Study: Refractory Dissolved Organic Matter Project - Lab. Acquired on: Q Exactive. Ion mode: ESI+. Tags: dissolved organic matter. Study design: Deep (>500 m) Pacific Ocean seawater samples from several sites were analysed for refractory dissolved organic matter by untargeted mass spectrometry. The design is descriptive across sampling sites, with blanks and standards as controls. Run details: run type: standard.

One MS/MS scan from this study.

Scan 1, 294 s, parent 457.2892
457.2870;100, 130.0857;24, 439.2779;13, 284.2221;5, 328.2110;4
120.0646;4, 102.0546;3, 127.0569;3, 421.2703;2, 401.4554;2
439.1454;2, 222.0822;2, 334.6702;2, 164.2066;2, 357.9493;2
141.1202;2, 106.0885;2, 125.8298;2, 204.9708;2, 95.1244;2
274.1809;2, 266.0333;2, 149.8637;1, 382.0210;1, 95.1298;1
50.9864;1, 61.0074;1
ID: Best ion formula, uncertain: C23H41N2O7+. Confidence 0.61.
Fragment ions: m/z 102.0546 C4H8NO2+; m/z 120.0646 C4H10NO3+; m/z 130.0857 C6H12NO2+; m/z 328.2110 C17H30NO5+; m/z 439.2779 C23H39N2O6+ (H2O lost); m/z 457.2870 precursor
